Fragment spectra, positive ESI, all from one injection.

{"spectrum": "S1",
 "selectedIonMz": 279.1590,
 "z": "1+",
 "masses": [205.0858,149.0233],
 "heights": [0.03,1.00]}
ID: [M+H]+ of C16H22O4; a weak lead is Dibutyl phthalate, CCCCOC(=O)c1ccccc1C(=O)OCCCC or something close to it. Class: Benzene and substituted derivatives. Estimated probability 0.57. Elutes at 707 s. CE 30.
Chance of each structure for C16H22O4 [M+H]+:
Dibutyl phthalate, CCCCOC(=O)c1ccccc1C(=O)OCCCC 44%
Diisobutyl phthalate, CC(C)COC(=O)c1ccccc1C(=O)OCC(C)C 5%
Octyl hydrogen phthalate, CCCCCCCCOC(=O)c1ccccc1C(=O)O 4%
none of these 47%
Peaks:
149.0233 C8H5O3+

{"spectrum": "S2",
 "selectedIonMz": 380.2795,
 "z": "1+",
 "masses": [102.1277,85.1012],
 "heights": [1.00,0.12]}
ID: Ion formula probably C22H38NO4+. Estimated probability 0.82. Elutes at 707 s. CE 30.
Peaks:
102.1277 C6H16N+
85.1012 C6H13+

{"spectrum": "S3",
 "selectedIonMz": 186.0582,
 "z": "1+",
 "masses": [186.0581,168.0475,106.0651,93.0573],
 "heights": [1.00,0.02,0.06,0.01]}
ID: Ion formula probably C8H12NO2S+. This spectrum alone may not be enough to confirm it. Estimated probability 0.81. Elutes at 710 s. CE 30.
Peaks:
186.0581 C8H12NO2S+ precursor
168.0475 C8H10NOS+
106.0651 C7H8N+
93.0573 C6H7N+•

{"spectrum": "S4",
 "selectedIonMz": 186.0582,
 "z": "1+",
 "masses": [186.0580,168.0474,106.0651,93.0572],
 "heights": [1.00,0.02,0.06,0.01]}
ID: Ion formula probably C8H12NO2S+. This spectrum alone may not be enough to confirm it. Estimated probability 0.81. Elutes at 705 s. CE 30.
Peaks:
186.0580 C8H12NO2S+ precursor
168.0474 C8H10NOS+
106.0651 C7H8N+
93.0572 C6H7N+•

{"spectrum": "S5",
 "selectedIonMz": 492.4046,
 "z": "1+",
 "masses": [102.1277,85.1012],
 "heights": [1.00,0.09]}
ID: Ion formula probably C30H54NO4+. Estimated probability 0.69. Elutes at 709 s. CE 30.
Peaks:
102.1277 C6H16N+
85.1012 C6H13+

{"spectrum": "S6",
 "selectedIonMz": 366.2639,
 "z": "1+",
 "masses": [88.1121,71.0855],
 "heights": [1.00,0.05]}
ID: Ion formula probably C21H36NO4+. Estimated probability 0.74. Elutes at 705 s. CE 30.
Peaks:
88.1121 C5H14N+
71.0855 C5H11+

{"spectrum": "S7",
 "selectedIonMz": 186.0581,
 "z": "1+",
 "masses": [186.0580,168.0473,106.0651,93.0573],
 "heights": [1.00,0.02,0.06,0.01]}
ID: Ion formula probably C8H12NO2S+. This spectrum alone may not be enough to confirm it. Estimated probability 0.73. Elutes at 708 s. CE 30.
Peaks:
186.0580 C8H12NO2S+ precursor
168.0473 C8H10NOS+
106.0651 C7H8N+
93.0573 C6H7N+•

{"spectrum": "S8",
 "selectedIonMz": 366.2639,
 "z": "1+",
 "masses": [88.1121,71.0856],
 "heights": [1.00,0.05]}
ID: Ion formula probably C21H36NO4+. Estimated probability 0.74. Elutes at 711 s. CE 30.
Peaks:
88.1121 C5H14N+
71.0856 C5H11+

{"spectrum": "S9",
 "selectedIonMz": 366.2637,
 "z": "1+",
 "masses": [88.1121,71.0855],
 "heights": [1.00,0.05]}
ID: Ion formula probably C21H36NO4+. Estimated probability 0.74. Elutes at 708 s. CE 30.
Peaks:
88.1121 C5H14N+
71.0855 C5H11+

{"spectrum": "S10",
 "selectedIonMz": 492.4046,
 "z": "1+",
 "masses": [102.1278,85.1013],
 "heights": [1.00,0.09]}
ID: Ion formula probably C30H54NO4+. Estimated probability 0.69. Elutes at 711 s. CE 30.
Peaks:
102.1278 C6H16N+
85.1013 C6H13+

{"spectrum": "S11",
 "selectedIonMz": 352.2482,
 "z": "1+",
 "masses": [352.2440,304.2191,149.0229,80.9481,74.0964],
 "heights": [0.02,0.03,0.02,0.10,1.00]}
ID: Ion formula probably C20H34NO4+. Estimated probability 0.74. Elutes at 709 s. CE 30.
Peaks:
352.2440 C20H34NO4+ precursor
74.0964 C4H12N+

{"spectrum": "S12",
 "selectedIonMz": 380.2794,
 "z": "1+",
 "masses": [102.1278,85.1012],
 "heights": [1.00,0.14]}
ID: Ion formula probably C22H38NO4+. Estimated probability 0.82. Elutes at 709 s. CE 30.
Peaks:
102.1278 C6H16N+
85.1012 C6H13+

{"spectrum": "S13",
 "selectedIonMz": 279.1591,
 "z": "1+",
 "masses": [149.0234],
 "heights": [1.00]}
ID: [M+H]+ of C16H22O4; a weak lead is Dibutyl phthalate, CCCCOC(=O)c1ccccc1C(=O)OCCCC or something close to it. Class: Benzene and substituted derivatives. Estimated probability 0.62. Elutes at 710 s. CE 30.
Chance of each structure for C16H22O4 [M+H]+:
Dibutyl phthalate, CCCCOC(=O)c1ccccc1C(=O)OCCCC 44%
Diisobutyl phthalate, CC(C)COC(=O)c1ccccc1C(=O)OCC(C)C 6%
Octyl hydrogen phthalate, CCCCCCCCOC(=O)c1ccccc1C(=O)O 5%
none of these 45%
Peaks:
149.0234 C8H5O3+

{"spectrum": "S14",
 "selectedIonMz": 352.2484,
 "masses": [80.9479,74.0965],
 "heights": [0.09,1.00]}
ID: Ion formula probably C20H34NO4+. A better scan would help confirm this. Estimated probability 0.90. Elutes at 711 s. CE 30.
Peaks:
74.0965 C4H12N+

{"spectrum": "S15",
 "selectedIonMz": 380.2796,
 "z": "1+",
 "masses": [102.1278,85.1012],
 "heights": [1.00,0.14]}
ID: Ion formula probably C22H38NO4+. Estimated probability 0.74. Elutes at 712 s. CE 30.
Peaks:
102.1278 C6H16N+
85.1012 C6H13+

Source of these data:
Source: Homo sapiens
MS platform: Thermo Q Exactive HF hybrid Orbitrap
Study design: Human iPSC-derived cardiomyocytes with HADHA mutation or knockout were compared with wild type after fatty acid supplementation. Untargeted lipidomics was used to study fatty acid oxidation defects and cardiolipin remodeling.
Sample: genotype: wild type; mass range: lowmz; material: iPSC-derived cardiomyocytes; time: 12 days; method: reversed phase C18, positive mode; treatment: fatty acid supplementation
Dataset: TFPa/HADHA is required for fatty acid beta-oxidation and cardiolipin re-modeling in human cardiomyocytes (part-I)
